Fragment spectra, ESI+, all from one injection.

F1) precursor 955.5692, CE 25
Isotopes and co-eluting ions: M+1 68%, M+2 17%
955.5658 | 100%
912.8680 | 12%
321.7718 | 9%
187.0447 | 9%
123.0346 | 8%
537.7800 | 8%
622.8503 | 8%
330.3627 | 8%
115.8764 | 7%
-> Tentative composition C56H84KO10+. Another ion of the same compound would help confirm this. Retention time: 15.0 min.

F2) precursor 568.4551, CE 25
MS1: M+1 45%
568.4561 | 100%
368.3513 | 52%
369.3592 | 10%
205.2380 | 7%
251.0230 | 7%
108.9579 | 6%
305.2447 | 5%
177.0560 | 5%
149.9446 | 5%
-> Likely formula C33H61NO6 ([M+H]+, ion C33H62NO6+). This scan alone may not settle the call. Confidence 0.79. Retention time: 15.0 min.
Ranked candidates for C33H61NO6 [M+H]+: 0.15 CCCCCCCCCCCCCCCCCC(=O)OCCN1C(C)(C)CC(OC(=O)CCC(=O)O)CC1(C)C (in silico); 0.85 other
Peaks: 568.4561 C33H62NO6+ precursor; 368.3513 C23H46NO2+

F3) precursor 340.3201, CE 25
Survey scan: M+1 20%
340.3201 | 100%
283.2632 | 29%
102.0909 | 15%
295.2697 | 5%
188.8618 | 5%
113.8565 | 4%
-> Composition C21H42NO2+; not identified further. This scan alone may not settle the call. Retention time: 13.0 min.

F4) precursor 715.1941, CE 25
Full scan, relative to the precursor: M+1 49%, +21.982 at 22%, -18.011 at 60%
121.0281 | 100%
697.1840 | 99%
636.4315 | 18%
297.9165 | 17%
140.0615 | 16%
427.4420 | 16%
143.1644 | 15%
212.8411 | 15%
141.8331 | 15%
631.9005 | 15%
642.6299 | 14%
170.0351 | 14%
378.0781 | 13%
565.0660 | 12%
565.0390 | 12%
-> No formula scored well. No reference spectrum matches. Retention time: 12.8 min.

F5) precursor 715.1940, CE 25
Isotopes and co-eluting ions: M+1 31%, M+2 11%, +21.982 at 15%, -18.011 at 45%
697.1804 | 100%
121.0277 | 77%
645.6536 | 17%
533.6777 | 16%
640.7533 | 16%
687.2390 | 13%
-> Neutral losses: H2O to 697.1804. Tentative formulas, best first: C45H31O9+ (54% of fragment height). Top candidate: [M+H]+ of C45H30O9. Under C45H31O9+: peaks explained: 697.1804 C45H29O8+, 121.0277 C7H5O2+. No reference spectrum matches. Retention time: 12.0 min.

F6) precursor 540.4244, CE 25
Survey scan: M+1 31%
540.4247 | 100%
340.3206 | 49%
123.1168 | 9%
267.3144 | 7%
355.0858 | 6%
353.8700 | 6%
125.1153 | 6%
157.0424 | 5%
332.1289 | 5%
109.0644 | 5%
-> Tentative composition C31H58NO6+. Retention time: 12.9 min.

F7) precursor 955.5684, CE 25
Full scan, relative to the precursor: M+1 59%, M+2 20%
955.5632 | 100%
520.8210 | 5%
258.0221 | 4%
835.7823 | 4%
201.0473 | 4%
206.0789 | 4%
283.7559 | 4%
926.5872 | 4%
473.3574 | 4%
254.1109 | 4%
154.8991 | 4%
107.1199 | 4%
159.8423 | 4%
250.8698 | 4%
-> Tentative composition C56H84KO10+. Another ion of the same compound would help confirm this. Retention time: 14.9 min.

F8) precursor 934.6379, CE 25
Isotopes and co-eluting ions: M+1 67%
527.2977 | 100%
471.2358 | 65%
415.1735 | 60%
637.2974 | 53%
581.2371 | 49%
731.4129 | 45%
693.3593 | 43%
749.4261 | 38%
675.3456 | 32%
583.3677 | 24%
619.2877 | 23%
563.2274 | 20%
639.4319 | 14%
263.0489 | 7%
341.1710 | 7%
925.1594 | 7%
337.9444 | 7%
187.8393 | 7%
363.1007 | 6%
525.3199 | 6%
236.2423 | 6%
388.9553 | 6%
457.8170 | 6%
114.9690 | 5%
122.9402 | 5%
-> Tentative composition C56H88NO10+. Confidence 0.81. Retention time: 14.9 min.
Peaks: 693.3593 C40H53O10+; 639.4319 C35H61NO9+•; 637.2974 C36H45O10+; 583.3677 C31H53NO9+•; 527.2977 C31H43O7+; 525.3199 C32H45O6+; 471.2358 C27H35O7+; 415.1735 C23H27O7+; 363.1007 C25H15O3+

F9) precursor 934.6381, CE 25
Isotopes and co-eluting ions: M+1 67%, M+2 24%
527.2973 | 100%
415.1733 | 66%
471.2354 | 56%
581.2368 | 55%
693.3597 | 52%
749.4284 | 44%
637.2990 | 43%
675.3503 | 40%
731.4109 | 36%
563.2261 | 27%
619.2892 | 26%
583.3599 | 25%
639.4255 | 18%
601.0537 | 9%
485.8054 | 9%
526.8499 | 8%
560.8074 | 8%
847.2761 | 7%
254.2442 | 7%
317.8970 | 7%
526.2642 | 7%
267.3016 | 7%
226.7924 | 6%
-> [M+NH4]+ of C56H84O10; best candidate, uncertain: CC(C)(C)c1cc(CCC(=O)OCC(CO)(COC(=O)CCc2cc(C(C)(C)C)c(O)c(C(C)(C)C)c2)COC(=O)CCc2cc(C(C)(C)C)c(O)c(C(C)(C)C)c2)cc(C(C)(C)C)c1O. Confidence 0.66. Retention time: 14.8 min.
Ranked candidates for C56H84O10 [M+NH4]+: 0.66 CC(C)(C)c1cc(CCC(=O)OCC(CO)(COC(=O)CCc2cc(C(C)(C)C)c(O)c(C(C)(C)C)c2)COC(=O)CCc2cc(C(C)(C)C)c(O)c(C(C)(C)C)c2)cc(C(C)(C)C)c1O; 0.34 other
Peaks: 693.3597 C40H53O10+; 639.4255 C42H57NO4+•; 637.2990 C36H45O10+; 583.3599 C35H51O7+; 581.2368 C32H37O10+; 527.2973 C31H43O7+; 471.2354 C27H35O7+; 415.1733 C23H27O7+

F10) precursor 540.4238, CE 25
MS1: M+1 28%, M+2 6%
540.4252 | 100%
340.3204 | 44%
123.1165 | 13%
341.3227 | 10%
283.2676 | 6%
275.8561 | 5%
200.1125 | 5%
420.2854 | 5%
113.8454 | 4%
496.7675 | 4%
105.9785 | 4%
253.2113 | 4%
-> Tentative composition C31H58NO6+. This scan alone may not settle the call. Retention time: 13.0 min.

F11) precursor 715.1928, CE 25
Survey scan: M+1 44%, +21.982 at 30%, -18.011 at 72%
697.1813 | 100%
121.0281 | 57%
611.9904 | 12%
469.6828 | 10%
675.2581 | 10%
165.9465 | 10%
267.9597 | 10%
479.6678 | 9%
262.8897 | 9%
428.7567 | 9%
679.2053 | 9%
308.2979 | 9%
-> Neutral losses: H2O to 697.1813. Tentative formulas, best first: C39H36ClO11+ (42% of fragment height). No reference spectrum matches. Retention time: 13.2 min.

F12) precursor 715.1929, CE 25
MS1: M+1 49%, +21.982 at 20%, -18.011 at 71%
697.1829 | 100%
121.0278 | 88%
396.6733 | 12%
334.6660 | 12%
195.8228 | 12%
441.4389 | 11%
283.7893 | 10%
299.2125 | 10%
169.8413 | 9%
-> Tentative formulas, best first: C28H40KN2O17+ (53% of fragment height). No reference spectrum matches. Retention time: 14.1 min.

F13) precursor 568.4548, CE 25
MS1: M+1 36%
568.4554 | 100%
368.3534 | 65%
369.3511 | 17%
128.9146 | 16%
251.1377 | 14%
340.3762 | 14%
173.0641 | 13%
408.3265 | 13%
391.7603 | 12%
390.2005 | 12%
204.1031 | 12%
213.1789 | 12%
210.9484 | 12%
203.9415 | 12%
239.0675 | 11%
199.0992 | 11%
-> Tentative composition C33H62NO6+. This scan alone may not settle the call. Retention time: 15.1 min.

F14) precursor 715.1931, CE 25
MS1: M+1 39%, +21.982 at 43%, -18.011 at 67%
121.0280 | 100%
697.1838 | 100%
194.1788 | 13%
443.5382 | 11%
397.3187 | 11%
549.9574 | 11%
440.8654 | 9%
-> Tentative formulas, best first: C45H31O9+ (55% of fragment height). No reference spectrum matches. Retention time: 14.7 min.

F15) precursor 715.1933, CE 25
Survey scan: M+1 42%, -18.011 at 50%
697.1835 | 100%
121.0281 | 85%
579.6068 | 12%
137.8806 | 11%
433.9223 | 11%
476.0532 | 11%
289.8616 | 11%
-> Tentative formulas, best first: C28H40KN2O17+ (72% of fragment height). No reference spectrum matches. Retention time: 13.7 min.

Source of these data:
Species: Hevea pauciflora
Acquired on: Thermo LTQ XL
Method: positive mode, reversed phase C18
Material: latex
Sample: chromatography: Reversed phase; CERI L-column3 C18 Metal-Free column (100 x 2mm, 2µm); sample source: Latex; species: H. pauciflora
Data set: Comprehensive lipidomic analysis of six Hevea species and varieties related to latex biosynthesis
